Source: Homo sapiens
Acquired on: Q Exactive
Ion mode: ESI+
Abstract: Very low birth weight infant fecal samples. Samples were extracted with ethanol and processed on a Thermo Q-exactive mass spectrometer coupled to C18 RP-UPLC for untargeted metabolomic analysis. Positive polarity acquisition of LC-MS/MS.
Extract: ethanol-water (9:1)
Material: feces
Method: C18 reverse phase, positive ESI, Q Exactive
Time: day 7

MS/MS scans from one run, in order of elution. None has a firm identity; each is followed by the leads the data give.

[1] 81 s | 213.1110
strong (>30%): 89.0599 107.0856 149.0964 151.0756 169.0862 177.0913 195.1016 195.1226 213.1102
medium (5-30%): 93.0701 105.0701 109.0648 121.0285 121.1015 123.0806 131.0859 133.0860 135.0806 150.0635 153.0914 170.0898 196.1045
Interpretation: Tentative formulas, best first: C11H17O4+ (78% of fragment height). If C11H17O4+: main product ions: 195.1016 C11H15O3+, 177.0913 C11H13O2+, 169.0862 C9H13O3+, 153.0914 C9H13O2+, 151.0756 C9H11O2+, 149.0964 C10H13O+, 135.0806 C9H11O+, 131.0859 C10H11+, 123.0806 C8H11O+, 121.1015 C9H13+, 109.0648 C7H9O+, 107.0856 C8H11+, 105.0701 C8H9+, 93.0701 C7H9+, 89.0599 C4H9O2+. Mass differences fit H2O to 195.1016, 2 H2O to 177.0913, CH2O2 + H2O to 149.0964.

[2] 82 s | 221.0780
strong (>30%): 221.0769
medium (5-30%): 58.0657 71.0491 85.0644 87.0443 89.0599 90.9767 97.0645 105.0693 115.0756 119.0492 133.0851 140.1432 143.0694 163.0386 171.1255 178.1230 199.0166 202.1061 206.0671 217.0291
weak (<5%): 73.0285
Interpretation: Small ions: 105.0693 C8H9+, 89.0599 C4H9O2+, 87.0443 C4H7O2+, 73.0285 C3H5O2+, 58.0657 C3H8N+.

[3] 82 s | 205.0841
strong (>30%): 147.0419 [C7H8NaO2+ (loss of C3H6O)] 205.0835 [C10H14NaO3+ (precursor)]
medium (5-30%): 60.0449 73.0287 [C3H5O2+] 84.0448 93.0699 [C7H9+] 111.0801 [C7H11O+ (loss of C3H3NaO2)] 123.0805 [C8H11O+ (loss of C2H3NaO2)] 126.0552 136.0763 138.0548 149.0116 163.0185 163.9404 169.0856 [C9H13O3+ (loss of CHNa)] 181.0284
weak (<5%): 99.0803 [C6H11O+] 127.0756 [C7H11O2+ (loss of C3H3NaO)] 135.0801 [C9H11O+ (loss of CH3NaO2)] 141.0910 [C8H13O2+ (loss of C2HNaO)] 171.1019 181.9514
Interpretation: Ion C10H14NaO3+, likely [M+Na]+ of C10H14O3; structure open. A better scan would help confirm this. Confidence 0.70.

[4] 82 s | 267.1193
strong (>30%): 267.1198 [C12H20NaO5+ (precursor)]
medium (5-30%): 73.0288 [C3H5O2+] 89.0599 [C4H9O2+] 101.0600 [C5H9O2+] 105.0700 [C8H9+] 133.0862 151.0968 [C6H15O4+] 163.0968 [C7H15O4+] 209.0787 [C9H14NaO4+ (loss of C3H6O)] 245.0093 248.1278 251.1490
weak (<5%): 57.0339 [C3H5O+] 75.0443 [C3H7O2+] 83.0495 [C5H7O+] 87.0444 [C4H7O2+] 97.0647 [C6H9O+] 99.0806 [C6H11O+] 136.0615 195.1226 [C8H19O5+ (loss of C4HNa)] 225.1095 [C10H18NaO4+ (loss of C2H2O)] 249.1240
Interpretation: Ion formula probably C12H20NaO5+. A better scan would help confirm this. Confidence 0.75.

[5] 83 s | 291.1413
strong (>30%): 259.1152 [C10H20NaO6+ (loss of CH4O)] 291.1411 [C11H24NaO7+ (precursor)]
medium (5-30%): 123.0438 [C7H7O2+] 139.0390 [C7H7O3+] 260.1186
weak (<5%): 147.0443
Interpretation: Ion C11H24NaO7+, likely [M+Na]+ of C11H24O7; structure open. This ion alone may not settle the call. Confidence 0.81.

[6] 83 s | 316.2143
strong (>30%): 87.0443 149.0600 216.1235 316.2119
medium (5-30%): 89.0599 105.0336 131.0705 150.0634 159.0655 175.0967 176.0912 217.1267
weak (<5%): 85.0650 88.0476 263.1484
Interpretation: Small ions: 89.0599 C4H9O2+, 87.0443 C4H7O2+.

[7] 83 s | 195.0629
strong (>30%): 89.0598 [C4H9O2+]
medium (5-30%): 107.0704 [C4H11O3+ (loss of C4HNaO)] 133.0860 149.0123 195.0629 [C8H12NaO4+ (precursor)]
weak (<5%): 90.0631 135.0442 [C8H7O2+ (loss of H5NaO2)] 177.0071
Interpretation: Ion formula probably C8H12NaO4+. Confidence 0.79.

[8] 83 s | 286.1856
strong (>30%): 87.0442 [C4H7O2+]
medium (5-30%): 89.0599 [C4H9O2+] 90.0631 131.0704 [C6H11O3+] 133.0860 134.0893 149.0125 219.1230 [C10H19O5+ (loss of CH9NO2)] 237.1339 [C10H21O6+ (loss of CH7NO)] 239.1489 [C10H23O6+ (loss of CH5NO)] 240.1526 241.1541 269.0332
weak (<5%): 88.0476 151.0968 [C6H15O4+]
Interpretation: Ion C11H28NO7+, likely [M+NH4]+ of C11H24O7; structure open. Confidence 0.83.
Candidates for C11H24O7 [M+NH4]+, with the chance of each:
  COC(O)COCCOCCOCCOCCO, p=23%
  other, p=77%

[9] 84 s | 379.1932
strong (>30%): 379.1945 [C15H32NaO9+ (precursor)]
medium (5-30%): 137.0599 [C8H9O2+] 181.0862 [C10H13O3+] 199.0967 [C10H15O4+]
weak (<5%): 85.0286 [C4H5O2+] 97.0648 [C6H9O+] 121.0286 [C7H5O2+] 121.0647 [C8H9O+] 138.0633 140.0469 155.0703 [C8H11O3+] 182.0892 192.0868 199.0602 [C9H11O5+] 206.1546 241.0743 334.1533 338.9970
Interpretation: Ion formula probably C15H32NaO9+. This ion alone may not settle the call. Confidence 0.69.

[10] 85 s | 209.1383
strong (>30%): 59.0497 [C3H7O+] 89.0599 [C4H9O2+] 103.0755 [C5H11O2+]
medium (5-30%): 104.0788 133.0861 155.1069 [C9H15O2+ (loss of 3 H2O)] 209.1387 [C9H21O5+ (precursor)]
weak (<5%): 147.1018 [C7H15O3+ (loss of C2H6O2)]
Interpretation: Likely COCCOCCOCCOCCO (C9H20O5, [M+H]+). Confidence 0.82.
Candidates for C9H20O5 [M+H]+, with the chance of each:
  COCCOCCOCCOCCO, p=82%
  other, p=18%

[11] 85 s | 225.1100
strong (>30%): 103.0755 [C5H11O2+] 225.1101 [C10H18NaO4+ (precursor)]
medium (5-30%): 59.0497 [C3H7O+] 89.0599 [C4H9O2+] 105.0700 [C8H9+] 126.0551 133.0860 147.1018 [C7H15O3+ (loss of C3H3NaO)] 207.0995 [C10H16NaO3+ (loss of H2O)] 209.1386
weak (<5%): 95.0492 [C6H7O+] 121.0863 [C5H13O3+] 207.1377 208.1334
Interpretation: Ion C10H18NaO4+, likely [M+Na]+ of C10H18O4; structure open. A better scan would help confirm this. Confidence 0.77.
Candidates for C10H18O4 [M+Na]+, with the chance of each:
  Sebacic acid, O=C(O)CCCCCCCCC(=O)O, p=10%
  other, p=90%

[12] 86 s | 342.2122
strong (>30%): 89.0599 [C4H9O2+] 105.0337 [C7H5O+] 113.0599 [C6H9O2+] 133.0860 163.0756 [C10H11O2+]
medium (5-30%): 69.0340 [C4H5O+] 87.0443 [C4H7O2+] 95.0494 [C6H7O+] 103.0391 [C4H7O3+] 114.0635 129.0549 [C6H9O3+] 131.0703 [C6H11O3+] 140.0683 151.0967 [C6H15O4+] 157.0863 [C8H13O3+] 175.0971 [C8H15O4+] 177.1125 [C8H17O4+] 195.1230 [C8H19O5+] 201.1116 219.1226 279.1440 [C12H23O7+ (loss of C2H9NO)] 325.1859 [C14H29O8+ (loss of NH3)]
Interpretation: Ion C14H32NO8+, likely [M+NH4]+ of C14H28O8; structure open. A better scan would help confirm this. Confidence 0.76.

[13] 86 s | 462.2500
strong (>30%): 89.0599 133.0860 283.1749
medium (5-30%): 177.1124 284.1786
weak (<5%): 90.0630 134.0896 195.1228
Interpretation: Tentative formulas, best first: C25H36NO7+ (87% of fragment height). Small ions: 89.0599 C4H9O2+.

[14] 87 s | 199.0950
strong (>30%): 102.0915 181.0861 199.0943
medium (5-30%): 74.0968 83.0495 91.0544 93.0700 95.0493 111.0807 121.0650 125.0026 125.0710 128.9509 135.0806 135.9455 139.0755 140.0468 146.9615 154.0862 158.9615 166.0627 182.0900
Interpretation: Small ions: 93.0700 C7H9+, 91.0544 C7H7+.

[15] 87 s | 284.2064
strong (>30%): 89.0599 [C4H9O2+] 115.0755 [C6H11O2+] 133.0860 239.1492 [C10H23O6+ (loss of C2H7N)]
medium (5-30%): 71.0495 [C4H7O+] 73.0288 [C3H5O2+] 87.0442 [C4H7O2+] 90.0632 116.0788 134.0893 151.0967 [C6H15O4+] 159.1021 177.1124 240.1528
Interpretation: [M+NH4]+ of C12H26O6; best candidate, uncertain: 3,6,9,12,15-Pentaoxaheptadecan-1-ol, CCOCCOCCOCCOCCOCCO. Likely class: Organooxygen compounds. Confidence 0.52.
Candidates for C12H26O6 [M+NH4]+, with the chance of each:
  3,6,9,12,15-Pentaoxaheptadecan-1-ol, CCOCCOCCOCCOCCOCCO, p=52%
  other, p=48%

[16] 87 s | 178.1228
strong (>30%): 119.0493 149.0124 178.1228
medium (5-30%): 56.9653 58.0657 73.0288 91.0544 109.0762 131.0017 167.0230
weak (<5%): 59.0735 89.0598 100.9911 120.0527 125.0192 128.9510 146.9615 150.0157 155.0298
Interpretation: Tentatively trimethyl(phenacyl)azanium, C[N+](C)(C)CC(=O)c1ccccc1 or a related isomer (C11H16NO, [M]+).

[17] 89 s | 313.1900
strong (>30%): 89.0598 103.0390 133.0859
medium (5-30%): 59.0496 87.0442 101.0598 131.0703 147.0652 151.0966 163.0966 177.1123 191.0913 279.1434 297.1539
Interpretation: Small ions: 103.0390 C4H7O3+, 89.0598 C4H9O2+, 87.0442 C4H7O2+, 59.0496 C3H7O+.

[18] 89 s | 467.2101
strong (>30%): 305.1565 [C12H26NaO7+] 467.2098 [C18H36NaO12+ (precursor)]
medium (5-30%): 89.0598 [C4H9O2+] 133.0858 306.1605
weak (<5%): 125.0000 267.1209
Interpretation: Ion C18H36NaO12+, likely [M+Na]+ of C18H36O12; structure open. Confidence 0.74.
Candidates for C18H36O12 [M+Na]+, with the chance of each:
  OCCOCCOCCOCCOCCOCCOC1OC(CO)C(O)C(O)C1O (in silico), p=16%
  other, p=84%

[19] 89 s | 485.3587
strong (>30%): 102.0914 [C5H12NO+] 485.3583 [C26H49N2O6+ (precursor)]
medium (5-30%): 123.1167 [C9H15+] 128.1067 [C7H14NO+] 302.1955 [C15H28NO5+]
weak (<5%): 103.0948
Interpretation: Likely CC1(C)CC(OC(=O)CCC(=O)OC2CC(C)(C)N(CCO)C(C)(C)C2)CC(C)(C)N1CCO (C26H48N2O6, [M+H]+). Likely class: Piperidines. Confidence 0.72.
Candidates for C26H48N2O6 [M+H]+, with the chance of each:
  CC1(C)CC(OC(=O)CCC(=O)OC2CC(C)(C)N(CCO)C(C)(C)C2)CC(C)(C)N1CCO, p=72%
  CCON1C(C)(C)CC(OC(=O)CCC(=O)OC2CC(C)(C)N(OCC)C(C)(C)C2)CC1(C)C, p=4%
  other, p=24%

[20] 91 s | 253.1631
strong (>30%): 59.0496 [C3H7O+] 87.0442 [C4H7O2+] 89.0598 [C4H9O2+] 133.0860 139.0390
medium (5-30%): 90.0631 103.0754 [C5H11O2+] 104.1071 123.0437 [C7H7O2+] 128.9861 140.0423 144.0807 146.9968 147.1016 [C7H15O3+] 153.0763 [C5H13O5+] 161.0650 165.0551 175.0967 [C8H15O4+ (loss of C3H10O2)] 253.1659 [C11H25O6+ (precursor)]
Interpretation: Ion formula probably C11H25O6+. Confidence 0.59.
Candidates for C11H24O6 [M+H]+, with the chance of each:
  2,5,8,11,14-Pentaoxahexadecan-16-ol, COCCOCCOCCOCCOCCO, p=21%
  COCCOCCOCOCCOCCOC, p=4%
  other, p=75%

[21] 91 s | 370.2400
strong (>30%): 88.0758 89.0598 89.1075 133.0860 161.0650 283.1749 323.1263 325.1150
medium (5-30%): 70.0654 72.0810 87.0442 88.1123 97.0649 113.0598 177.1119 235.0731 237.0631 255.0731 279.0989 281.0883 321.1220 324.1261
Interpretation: Small ions: 89.1075 C4H13N2+, 89.0598 C4H9O2+, 88.1123 C5H14N+, 88.0758 C4H10NO+, 87.0442 C4H7O2+, 72.0810 C4H10N+, 70.0654 C4H8N+.

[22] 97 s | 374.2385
strong (>30%): 89.0598 [C4H9O2+] 133.0859 357.2121 [C15H33O9+ (loss of NH3)]
medium (5-30%): 57.0340 [C3H5O+] 87.0442 [C4H7O2+] 101.0598 [C5H9O2+] 145.0860 [C7H13O3+] 177.1122 [C8H17O4+] 195.1227 [C8H19O5+] 358.2155
weak (<5%): 90.0630 107.0703 [C4H11O3+] 119.0702 [C5H11O3+] 134.0893 163.0966 [C7H15O4+] 239.1490 [C10H23O6+]
Interpretation: Tentatively 1,3-bis[2-[2-(2-hydroxyethoxy)ethoxy]ethoxy]propan-2-ol, OCCOCCOCCOCC(O)COCCOCCOCCO or a related isomer (C15H32O9, [M+NH4]+). Likely class: Glycerolipids. Confidence 0.50.
Candidates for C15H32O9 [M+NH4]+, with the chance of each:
  1,3-bis[2-[2-(2-hydroxyethoxy)ethoxy]ethoxy]propan-2-ol, OCCOCCOCCOCC(O)COCCOCCOCCO, p=32%
  OCCOCCOCC(COCCOCCO)OCCOCCO, p=7%
  OCCOCCOCCOCCOCCOCCOCC(O)CO, p=4%
  other, p=57%
